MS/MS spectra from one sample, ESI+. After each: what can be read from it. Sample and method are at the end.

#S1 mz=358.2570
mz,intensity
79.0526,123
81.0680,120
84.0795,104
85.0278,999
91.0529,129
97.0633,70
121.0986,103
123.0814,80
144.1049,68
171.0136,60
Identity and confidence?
Ion formula probably C19H36NO5+. Confidence 0.71. tR 2.6 min.
Peak formulas, by exact mass: 79.0526 C6H7+ | 81.0680 C6H9+ | 84.0795 C5H10N+ | 85.0278 C4H5O2+ | 91.0529 C7H7+ | 97.0633 C6H9O+

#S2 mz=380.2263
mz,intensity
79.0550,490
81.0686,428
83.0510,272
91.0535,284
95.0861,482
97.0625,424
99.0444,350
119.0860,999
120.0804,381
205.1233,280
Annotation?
Ion formula probably C17H34NO8+. This scan alone may not settle the call. Confidence 0.76. tR 2.6 min.
Peak formulas, by exact mass: 79.0550 C6H7+ | 81.0686 C6H9+ | 91.0535 C7H7+ | 95.0861 C7H11+ | 99.0444 C5H7O2+ | 119.0860 C9H11+

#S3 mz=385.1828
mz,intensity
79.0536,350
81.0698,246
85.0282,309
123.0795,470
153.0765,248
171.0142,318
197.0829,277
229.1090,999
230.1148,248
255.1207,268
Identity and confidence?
Ion formula probably C17H30NaO8+. This ion alone may not settle the call. Confidence 0.60. tR 2.6 min.
Peak formulas, by exact mass: 79.0536 C6H7+ | 81.0698 C6H9+ | 85.0282 C4H5O2+ | 123.0795 C8H11O+

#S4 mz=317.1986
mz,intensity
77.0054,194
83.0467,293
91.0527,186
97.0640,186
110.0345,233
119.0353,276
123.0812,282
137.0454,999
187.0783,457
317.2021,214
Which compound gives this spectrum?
Ion formula probably C16H29O6+. This ion alone may not settle the call. tR 2.6 min.

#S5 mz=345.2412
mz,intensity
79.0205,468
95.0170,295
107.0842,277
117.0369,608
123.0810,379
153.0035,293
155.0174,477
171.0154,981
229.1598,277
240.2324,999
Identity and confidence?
Fragments with one fitting formula: 123.0810 C8H11O+. tR 2.6 min.

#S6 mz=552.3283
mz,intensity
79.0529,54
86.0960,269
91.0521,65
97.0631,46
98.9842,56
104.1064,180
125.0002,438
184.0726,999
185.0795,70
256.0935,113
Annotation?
Tentatively the lipid PC 18:1;O (C26H50NO9P, [M+H]+). Confidence 0.72. tR 2.7 min.
Peak formulas, by exact mass: 79.0529 C6H7+ | 86.0960 C5H12N+ | 91.0521 C7H7+ | 97.0631 C6H9O+ | 98.9842 H4O4P+ | 104.1064 C5H14NO+

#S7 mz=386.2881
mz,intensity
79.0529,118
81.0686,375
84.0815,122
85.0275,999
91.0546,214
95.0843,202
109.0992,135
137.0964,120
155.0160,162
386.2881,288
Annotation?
Ion C21H40NO5+, likely [M+H]+ of C21H39NO5; structure open. This scan alone may not settle the call. Confidence 0.72. tR 2.7 min.
Peak formulas, by exact mass: 79.0529 C6H7+ | 81.0686 C6H9+ | 84.0815 C5H10N+ | 85.0275 C4H5O2+ | 91.0546 C7H7+ | 95.0843 C7H11+ | 109.0992 C8H13+ | 137.0964 C9H13O+ | 386.2881 C21H40NO5+ precursor

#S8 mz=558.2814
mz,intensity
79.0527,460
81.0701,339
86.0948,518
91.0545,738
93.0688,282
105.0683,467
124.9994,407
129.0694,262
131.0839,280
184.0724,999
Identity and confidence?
Fragments with one fitting formula: 129.0694 C10H9+, 91.0545 C7H7+, 86.0948 C5H12N+, 81.0701 C6H9+. Possible markers: 91.0545 (benzyl or tropylium). Formula candidates: C27H45NO9P+ (93% of fragment height). tR 2.7 min.

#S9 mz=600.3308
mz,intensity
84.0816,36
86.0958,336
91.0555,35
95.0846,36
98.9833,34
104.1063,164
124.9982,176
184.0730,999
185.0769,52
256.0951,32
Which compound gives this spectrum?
Ion C30H51NO9P+, likely [M+H]+ of C30H50NO9P; structure open. Likely class: Glycerophospholipids. Confidence 0.70. tR 2.7 min.
Peak formulas, by exact mass: 86.0958 C5H12N+ | 104.1063 C5H14NO+

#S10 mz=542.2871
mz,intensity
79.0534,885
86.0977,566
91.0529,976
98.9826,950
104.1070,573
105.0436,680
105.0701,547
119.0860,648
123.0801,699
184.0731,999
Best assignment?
Fragments with one fitting formula: 105.0701 C8H9+, 104.1070 C5H14NO+. Possible markers: 104.1070 (choline). tR 2.7 min.

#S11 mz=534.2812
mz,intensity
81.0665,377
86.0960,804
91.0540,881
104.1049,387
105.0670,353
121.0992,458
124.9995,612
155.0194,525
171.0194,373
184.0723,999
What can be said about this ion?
Fragments with one fitting formula: 104.1049 C5H14NO+, 91.0540 C7H7+, 86.0960 C5H12N+. Possible markers: 104.1049 (choline), 91.0540 (benzyl or tropylium). tR 2.7 min.

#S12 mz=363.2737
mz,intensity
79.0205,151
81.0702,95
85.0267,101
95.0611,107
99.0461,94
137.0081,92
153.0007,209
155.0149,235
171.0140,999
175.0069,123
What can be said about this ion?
Fragments with one fitting formula: 95.0611 C5H7N2+, 81.0702 C6H9+. tR 2.7 min.

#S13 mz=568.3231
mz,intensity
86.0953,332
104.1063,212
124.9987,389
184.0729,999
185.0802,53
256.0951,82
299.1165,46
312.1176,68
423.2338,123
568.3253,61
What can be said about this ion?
Tentatively the lipid PC 18:1;O2 (C26H50NO10P, [M+H]+). Confidence 0.84. tR 2.8 min.
Peak formulas, by exact mass: 86.0953 C5H12N+ | 104.1063 C5H14NO+ | 312.1176 C11H23NO7P+ | 423.2338 C23H35O7+ | 568.3253 C26H51NO10P+ precursor

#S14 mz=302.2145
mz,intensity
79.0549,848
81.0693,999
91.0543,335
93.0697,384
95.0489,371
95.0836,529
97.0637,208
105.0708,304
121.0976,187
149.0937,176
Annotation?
Fragments with one fitting formula: 93.0697 C7H9+, 91.0543 C7H7+, 79.0549 C6H7+. Possible markers: 91.0543 (benzyl or tropylium). Formula candidates: C16H32NO2S+ (72% of fragment height). tR 2.8 min.

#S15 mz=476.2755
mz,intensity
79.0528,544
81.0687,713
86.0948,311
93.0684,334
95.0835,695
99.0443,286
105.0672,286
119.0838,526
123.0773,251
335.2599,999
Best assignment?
Ion formula probably C23H43NO7P+. This scan alone may not settle the call. Confidence 0.72. tR 2.8 min.
Peak formulas, by exact mass: 79.0528 C6H7+ | 81.0687 C6H9+ | 86.0948 C5H12N+ | 93.0684 C7H9+ | 95.0835 C7H11+ | 99.0443 C5H7O2+ | 119.0838 C9H11+

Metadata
Organism or sample type: Mus musculus
Mass spectrometer: maXis
Health: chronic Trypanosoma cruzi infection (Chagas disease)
Material: heart tissue
Dataset: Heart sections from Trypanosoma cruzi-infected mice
